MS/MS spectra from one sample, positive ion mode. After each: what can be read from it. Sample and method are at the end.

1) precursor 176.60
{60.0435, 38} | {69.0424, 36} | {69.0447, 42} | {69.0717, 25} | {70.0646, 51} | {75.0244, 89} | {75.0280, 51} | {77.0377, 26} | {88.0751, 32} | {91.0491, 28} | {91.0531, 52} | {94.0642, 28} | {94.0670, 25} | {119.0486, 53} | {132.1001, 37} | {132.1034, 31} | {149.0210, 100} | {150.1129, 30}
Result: No confident match or formula. RT = 938 s

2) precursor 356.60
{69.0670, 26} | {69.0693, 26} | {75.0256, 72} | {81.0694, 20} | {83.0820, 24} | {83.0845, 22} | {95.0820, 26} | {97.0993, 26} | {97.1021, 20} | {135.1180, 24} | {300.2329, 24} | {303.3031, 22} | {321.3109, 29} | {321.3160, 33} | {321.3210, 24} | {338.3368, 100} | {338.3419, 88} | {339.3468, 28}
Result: No confident match or formula. RT = 938 s

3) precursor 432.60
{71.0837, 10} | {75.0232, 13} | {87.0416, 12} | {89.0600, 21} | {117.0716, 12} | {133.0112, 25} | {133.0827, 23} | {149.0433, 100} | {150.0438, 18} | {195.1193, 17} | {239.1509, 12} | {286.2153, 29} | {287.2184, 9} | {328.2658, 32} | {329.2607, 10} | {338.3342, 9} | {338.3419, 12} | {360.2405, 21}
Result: Fragments with one fitting formula: 89.0600 C4H9O2+. Possible markers: 89.0600 (polyethylene glycol unit). RT = 939 s

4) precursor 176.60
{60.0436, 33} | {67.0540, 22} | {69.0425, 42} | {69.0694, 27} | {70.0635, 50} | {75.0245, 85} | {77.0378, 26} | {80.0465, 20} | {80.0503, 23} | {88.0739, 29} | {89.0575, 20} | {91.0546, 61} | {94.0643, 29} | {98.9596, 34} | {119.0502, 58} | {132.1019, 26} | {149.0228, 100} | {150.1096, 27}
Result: Unknown. RT = 939 s

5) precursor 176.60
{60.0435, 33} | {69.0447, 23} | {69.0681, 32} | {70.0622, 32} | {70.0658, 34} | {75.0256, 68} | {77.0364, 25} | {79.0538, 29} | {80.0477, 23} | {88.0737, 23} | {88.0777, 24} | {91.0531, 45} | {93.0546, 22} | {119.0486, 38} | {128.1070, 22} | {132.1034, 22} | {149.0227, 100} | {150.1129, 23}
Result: No annotation. RT = 940 s

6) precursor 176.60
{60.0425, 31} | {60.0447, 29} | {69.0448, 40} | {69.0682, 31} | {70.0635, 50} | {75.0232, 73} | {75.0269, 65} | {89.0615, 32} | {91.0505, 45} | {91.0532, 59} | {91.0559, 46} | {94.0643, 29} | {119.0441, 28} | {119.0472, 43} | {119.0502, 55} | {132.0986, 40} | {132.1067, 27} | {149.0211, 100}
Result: Not annotated. RT = 941 s

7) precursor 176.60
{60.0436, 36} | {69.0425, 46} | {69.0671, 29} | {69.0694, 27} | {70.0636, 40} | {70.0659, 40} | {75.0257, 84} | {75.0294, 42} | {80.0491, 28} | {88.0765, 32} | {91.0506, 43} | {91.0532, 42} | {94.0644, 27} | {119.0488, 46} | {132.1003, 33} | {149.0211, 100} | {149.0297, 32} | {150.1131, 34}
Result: No annotation. RT = 942 s

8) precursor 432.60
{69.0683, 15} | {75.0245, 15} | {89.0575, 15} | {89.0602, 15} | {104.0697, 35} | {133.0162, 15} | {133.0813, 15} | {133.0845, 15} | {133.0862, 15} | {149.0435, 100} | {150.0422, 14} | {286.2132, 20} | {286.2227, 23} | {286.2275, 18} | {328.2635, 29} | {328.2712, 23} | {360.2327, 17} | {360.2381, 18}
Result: Fragments with one fitting formula: 133.0862 C6H13O3+, 89.0602 C4H9O2+. RT = 942 s

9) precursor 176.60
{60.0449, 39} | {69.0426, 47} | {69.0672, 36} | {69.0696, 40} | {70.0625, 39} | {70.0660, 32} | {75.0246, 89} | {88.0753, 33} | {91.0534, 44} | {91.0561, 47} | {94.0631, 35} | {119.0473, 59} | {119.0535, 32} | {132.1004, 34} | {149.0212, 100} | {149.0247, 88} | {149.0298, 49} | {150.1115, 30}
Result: No confident match or formula. RT = 943 s

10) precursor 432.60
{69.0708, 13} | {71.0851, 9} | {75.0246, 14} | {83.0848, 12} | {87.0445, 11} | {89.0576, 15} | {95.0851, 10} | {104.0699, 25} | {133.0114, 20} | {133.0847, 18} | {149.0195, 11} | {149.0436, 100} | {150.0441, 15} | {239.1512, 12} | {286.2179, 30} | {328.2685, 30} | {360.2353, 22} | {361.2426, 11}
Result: Fragments with one fitting formula: 87.0445 C4H7O2+, 71.0851 C5H11+. RT = 943 s

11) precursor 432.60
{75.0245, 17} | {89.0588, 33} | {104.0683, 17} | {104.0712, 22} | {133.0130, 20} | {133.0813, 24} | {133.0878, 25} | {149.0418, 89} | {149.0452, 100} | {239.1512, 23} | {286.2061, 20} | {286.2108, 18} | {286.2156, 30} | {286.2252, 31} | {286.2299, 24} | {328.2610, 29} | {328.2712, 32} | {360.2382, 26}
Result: Fragments with one fitting formula: 104.0712 C4H10NO2+. RT = 944 s

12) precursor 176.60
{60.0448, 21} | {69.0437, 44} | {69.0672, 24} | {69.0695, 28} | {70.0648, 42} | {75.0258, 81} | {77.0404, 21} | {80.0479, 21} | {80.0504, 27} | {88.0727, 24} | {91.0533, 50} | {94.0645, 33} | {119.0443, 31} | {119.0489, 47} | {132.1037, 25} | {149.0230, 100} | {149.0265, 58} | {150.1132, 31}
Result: Not annotated. RT = 944 s

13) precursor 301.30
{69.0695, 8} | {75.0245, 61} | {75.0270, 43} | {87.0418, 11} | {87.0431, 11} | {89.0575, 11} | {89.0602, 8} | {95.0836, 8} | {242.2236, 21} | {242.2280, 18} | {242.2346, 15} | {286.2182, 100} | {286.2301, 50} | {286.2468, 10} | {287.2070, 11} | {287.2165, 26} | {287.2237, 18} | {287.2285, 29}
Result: Fragments with one fitting formula: 89.0602 C4H9O2+. RT = 945 s

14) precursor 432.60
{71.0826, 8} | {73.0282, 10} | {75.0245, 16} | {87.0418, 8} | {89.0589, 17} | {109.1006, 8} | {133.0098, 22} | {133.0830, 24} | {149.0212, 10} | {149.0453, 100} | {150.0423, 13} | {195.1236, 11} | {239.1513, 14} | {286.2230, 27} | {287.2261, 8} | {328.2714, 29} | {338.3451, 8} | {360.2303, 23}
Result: Fragments with one fitting formula: 73.0282 C3H5O2+. RT = 946 s

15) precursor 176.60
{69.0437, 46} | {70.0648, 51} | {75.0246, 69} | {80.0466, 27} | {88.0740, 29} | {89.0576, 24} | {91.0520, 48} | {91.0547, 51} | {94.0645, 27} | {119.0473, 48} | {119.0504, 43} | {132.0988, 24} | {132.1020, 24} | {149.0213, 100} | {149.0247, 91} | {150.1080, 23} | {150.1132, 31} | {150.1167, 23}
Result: Not annotated. RT = 946 s

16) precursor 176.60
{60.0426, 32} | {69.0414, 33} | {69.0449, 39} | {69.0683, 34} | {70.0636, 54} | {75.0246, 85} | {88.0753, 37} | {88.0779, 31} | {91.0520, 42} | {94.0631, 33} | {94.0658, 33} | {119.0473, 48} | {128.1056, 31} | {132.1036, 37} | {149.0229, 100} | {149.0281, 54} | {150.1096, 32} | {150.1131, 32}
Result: Not annotated. RT = 947 s

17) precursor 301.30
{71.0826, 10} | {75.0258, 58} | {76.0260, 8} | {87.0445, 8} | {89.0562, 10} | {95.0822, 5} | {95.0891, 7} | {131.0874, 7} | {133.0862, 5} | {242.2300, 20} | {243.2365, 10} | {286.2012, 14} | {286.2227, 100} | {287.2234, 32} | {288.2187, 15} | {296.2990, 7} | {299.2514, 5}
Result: Fragments with one fitting formula: 87.0445 C4H7O2+. RT = 947 s

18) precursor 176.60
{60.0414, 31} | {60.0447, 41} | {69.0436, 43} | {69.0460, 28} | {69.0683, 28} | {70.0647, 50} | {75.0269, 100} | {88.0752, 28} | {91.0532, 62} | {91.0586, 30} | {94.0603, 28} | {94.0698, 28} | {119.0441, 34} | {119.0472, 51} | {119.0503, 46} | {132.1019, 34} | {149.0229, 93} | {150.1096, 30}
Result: No confident match or formula. RT = 948 s

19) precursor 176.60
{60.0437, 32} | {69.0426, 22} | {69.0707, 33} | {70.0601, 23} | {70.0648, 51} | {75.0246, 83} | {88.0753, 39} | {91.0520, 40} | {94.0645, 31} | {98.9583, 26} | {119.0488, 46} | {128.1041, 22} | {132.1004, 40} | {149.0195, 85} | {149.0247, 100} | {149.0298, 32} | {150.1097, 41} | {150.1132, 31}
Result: Not annotated. RT = 949 s

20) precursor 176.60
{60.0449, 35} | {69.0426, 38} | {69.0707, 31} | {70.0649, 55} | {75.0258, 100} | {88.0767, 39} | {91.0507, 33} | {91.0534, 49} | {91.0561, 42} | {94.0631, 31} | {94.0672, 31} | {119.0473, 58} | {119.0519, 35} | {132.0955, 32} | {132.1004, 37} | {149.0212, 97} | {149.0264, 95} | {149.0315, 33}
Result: No confident match or formula. RT = 949 s

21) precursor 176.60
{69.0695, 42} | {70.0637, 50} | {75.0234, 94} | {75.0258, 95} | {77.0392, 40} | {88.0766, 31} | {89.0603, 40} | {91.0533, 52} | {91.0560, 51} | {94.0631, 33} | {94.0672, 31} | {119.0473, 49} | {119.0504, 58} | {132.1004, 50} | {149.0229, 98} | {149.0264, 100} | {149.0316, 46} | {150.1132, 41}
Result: Not annotated. RT = 951 s

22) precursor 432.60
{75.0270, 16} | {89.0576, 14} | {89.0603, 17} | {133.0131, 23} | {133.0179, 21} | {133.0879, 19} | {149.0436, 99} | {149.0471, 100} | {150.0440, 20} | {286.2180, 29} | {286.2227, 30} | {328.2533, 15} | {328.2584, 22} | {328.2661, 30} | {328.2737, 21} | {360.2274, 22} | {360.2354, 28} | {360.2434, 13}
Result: No annotation. RT = 952 s

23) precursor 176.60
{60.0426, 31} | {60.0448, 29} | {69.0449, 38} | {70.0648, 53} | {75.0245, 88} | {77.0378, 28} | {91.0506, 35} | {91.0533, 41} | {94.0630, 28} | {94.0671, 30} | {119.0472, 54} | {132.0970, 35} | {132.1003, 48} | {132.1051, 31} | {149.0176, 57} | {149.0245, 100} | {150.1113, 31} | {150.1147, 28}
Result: Not annotated. RT = 952 s

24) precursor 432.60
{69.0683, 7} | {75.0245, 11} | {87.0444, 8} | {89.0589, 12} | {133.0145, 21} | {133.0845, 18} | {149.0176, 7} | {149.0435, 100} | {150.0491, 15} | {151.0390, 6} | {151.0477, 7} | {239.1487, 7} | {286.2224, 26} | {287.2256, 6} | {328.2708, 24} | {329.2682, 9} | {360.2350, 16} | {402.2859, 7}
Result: Fragments with one fitting formula: 87.0444 C4H7O2+. RT = 952 s

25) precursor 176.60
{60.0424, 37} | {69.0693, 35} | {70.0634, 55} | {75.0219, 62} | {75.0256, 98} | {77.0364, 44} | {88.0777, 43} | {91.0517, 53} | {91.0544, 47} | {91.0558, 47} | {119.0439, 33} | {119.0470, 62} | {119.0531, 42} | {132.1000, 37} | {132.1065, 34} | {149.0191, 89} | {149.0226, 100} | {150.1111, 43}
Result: Not annotated. RT = 953 s

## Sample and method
Study organism: Water
Sample: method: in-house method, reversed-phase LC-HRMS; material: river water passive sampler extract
